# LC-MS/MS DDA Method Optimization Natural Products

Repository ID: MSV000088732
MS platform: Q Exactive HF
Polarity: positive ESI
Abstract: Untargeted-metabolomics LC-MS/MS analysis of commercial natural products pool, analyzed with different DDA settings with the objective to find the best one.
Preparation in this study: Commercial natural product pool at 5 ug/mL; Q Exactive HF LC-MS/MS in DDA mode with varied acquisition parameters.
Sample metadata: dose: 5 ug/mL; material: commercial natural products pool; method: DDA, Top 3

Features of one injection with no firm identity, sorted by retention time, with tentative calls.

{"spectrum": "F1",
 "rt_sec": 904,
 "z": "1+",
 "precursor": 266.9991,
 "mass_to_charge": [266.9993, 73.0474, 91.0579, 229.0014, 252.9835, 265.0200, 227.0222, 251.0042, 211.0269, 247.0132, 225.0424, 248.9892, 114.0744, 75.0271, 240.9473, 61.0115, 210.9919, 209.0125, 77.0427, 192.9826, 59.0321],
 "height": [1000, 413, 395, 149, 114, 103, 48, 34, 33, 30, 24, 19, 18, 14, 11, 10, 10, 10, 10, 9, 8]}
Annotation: Likely metal adduct ion.

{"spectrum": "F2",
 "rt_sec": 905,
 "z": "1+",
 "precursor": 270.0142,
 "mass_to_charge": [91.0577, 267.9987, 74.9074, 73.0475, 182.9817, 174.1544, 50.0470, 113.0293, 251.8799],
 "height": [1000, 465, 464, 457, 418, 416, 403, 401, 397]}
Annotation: Likely siloxane background ion. A better scan would help confirm this.

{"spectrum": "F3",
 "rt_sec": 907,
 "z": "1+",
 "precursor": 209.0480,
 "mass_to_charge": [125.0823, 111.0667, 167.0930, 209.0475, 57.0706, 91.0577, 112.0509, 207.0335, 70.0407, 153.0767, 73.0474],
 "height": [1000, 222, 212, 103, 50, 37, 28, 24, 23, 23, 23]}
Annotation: By mass alone: 111.0667 C4H7N4+. Formula: undetermined. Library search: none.

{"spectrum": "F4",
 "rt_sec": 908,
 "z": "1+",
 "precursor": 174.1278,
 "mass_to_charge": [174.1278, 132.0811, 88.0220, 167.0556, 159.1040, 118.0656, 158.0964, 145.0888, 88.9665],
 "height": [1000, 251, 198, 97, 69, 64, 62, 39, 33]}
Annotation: Likely 2,2,4-Trimethyl-1,2-dihydroquinoline, CC1=CC(C)(C)Nc2ccccc21 (C12H15N, [M+H]+).
Annotated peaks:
- 118.0656 C8H8N+ loss of C4H8
- 132.0811 C9H10N+ loss of C3H6
- 145.0888 C10H11N+•
- 158.0964 C11H12N+ loss of CH4
- 159.1040 C11H13N+•
- 174.1278 precursor
Candidates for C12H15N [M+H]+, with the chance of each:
- 2,2,4-Trimethyl-1,2-dihydroquinoline, CC1=CC(C)(C)Nc2ccccc21, p=0.75
- other, p=0.25

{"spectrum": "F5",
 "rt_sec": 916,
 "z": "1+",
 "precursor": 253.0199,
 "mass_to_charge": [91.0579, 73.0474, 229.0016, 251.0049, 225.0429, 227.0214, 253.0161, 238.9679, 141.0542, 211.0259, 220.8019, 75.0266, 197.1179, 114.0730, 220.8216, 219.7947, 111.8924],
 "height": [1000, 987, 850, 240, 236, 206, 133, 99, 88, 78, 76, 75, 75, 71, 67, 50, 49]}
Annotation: Likely iron adduct ion: FeC7H17O4S+.

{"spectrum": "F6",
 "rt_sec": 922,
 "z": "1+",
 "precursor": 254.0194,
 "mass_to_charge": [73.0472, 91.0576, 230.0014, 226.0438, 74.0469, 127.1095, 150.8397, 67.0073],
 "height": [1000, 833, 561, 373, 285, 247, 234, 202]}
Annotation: Likely metal adduct ion. A better scan would help confirm this.

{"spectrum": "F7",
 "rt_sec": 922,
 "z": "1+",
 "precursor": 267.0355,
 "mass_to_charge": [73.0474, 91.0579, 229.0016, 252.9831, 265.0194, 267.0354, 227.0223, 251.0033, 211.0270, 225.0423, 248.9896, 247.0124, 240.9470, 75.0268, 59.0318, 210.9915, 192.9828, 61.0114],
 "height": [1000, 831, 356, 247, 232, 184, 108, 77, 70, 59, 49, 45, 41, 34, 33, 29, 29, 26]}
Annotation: Likely metal adduct ion. A better scan would help confirm this.

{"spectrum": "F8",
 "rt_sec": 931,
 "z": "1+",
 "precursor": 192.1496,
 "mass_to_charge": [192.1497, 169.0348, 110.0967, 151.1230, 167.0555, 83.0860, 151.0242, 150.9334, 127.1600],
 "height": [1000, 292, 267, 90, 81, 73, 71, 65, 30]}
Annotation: Tentative composition C11H18N3+.

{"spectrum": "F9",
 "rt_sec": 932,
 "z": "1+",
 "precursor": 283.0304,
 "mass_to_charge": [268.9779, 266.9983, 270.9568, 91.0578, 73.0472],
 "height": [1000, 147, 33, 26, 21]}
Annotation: Likely inorganic or metal-containing ion.

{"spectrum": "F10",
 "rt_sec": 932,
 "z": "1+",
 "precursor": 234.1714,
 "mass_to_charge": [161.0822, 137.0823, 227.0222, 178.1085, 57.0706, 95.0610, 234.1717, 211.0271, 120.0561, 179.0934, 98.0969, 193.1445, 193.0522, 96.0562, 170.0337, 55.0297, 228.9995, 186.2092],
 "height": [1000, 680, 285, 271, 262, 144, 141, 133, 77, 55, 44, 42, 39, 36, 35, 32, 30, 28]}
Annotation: Likely formula C12H19N5 ([M+H]+, ion C12H20N5+).
Annotated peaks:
- 57.0706 C4H9+
- 95.0610 C5H7N2+
- 98.0969 C6H12N+
- 120.0561 C6H6N3+
- 137.0823 C6H9N4+ loss of C6H11N
- 161.0822 C8H9N4+ loss of C4H11N
- 178.1085 C8H12N5+ loss of C4H8
- 193.1445 C10H17N4+ loss of C2H3N
- 234.1717 precursor

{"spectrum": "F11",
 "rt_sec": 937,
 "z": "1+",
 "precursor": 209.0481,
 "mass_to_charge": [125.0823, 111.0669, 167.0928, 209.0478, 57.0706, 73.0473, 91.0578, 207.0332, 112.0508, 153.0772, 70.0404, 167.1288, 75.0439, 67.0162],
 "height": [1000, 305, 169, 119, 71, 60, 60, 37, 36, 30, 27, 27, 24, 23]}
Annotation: By mass alone: 111.0669 C4H7N4+. Formula: undetermined. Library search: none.

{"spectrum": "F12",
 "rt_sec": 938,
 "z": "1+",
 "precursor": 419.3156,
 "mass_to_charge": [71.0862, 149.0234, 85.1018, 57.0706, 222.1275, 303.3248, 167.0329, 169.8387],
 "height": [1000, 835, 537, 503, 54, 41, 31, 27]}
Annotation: Likely formula C26H42O4 ([M+H]+, ion C26H43O4+). Likely class: Benzene and substituted derivatives.
Annotated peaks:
- 57.0706 C4H9+
- 71.0862 C5H11+
- 85.1018 C6H13+
- 149.0234 C8H5O3+
Candidates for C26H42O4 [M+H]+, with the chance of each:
- Diisononyl phthalate, CC(C)CCCCCCOC(=O)c1ccccc1C(=O)OCCCCCCC(C)C, p=0.30
- Bis(3,5,5-trimethylhexyl) phthalate, CC(CCOC(=O)c1ccccc1C(=O)OCCC(C)CC(C)(C)C)CC(C)(C)C, p=0.05
- bis(2,4-dimethylheptyl) benzene-1,2-dicarboxylate, CCCC(C)CC(C)COC(=O)c1ccccc1C(=O)OCC(C)CC(C)CCC, p=0.03
- other, p=0.62

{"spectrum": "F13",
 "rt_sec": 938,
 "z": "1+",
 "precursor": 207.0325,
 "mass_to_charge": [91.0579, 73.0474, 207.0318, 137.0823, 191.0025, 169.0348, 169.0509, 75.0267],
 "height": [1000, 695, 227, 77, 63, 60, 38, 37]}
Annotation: Likely metal adduct ion.

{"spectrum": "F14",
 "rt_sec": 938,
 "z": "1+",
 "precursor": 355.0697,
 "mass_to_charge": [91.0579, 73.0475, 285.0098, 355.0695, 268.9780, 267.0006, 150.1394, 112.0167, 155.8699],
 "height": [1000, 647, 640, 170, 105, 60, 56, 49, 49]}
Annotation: Likely siloxane background ion.

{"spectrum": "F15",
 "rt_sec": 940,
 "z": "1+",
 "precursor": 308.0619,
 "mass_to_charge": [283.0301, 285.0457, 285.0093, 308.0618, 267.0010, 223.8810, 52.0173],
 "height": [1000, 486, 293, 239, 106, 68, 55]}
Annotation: Likely metal adduct ion.

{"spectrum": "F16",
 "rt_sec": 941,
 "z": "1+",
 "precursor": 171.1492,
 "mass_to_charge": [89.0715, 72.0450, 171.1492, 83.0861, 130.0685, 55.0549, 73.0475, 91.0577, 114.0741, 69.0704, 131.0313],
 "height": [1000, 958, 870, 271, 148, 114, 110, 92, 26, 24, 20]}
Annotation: Likely formula C9H18N2O ([M+H]+, ion C9H19N2O+).
Annotated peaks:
- 55.0549 C4H7+
- 72.0450 C3H6NO+ loss of C6H13N
- 83.0861 C6H11+ loss of C3H8N2O
- 89.0715 C3H9N2O+ loss of C6H10
- 171.1492 precursor
Candidates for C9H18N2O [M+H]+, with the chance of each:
- 3-Cyclohexyl-1,1-dimethylurea, CN(C)C(=O)NC1CCCCC1, p=0.15
- other, p=0.85
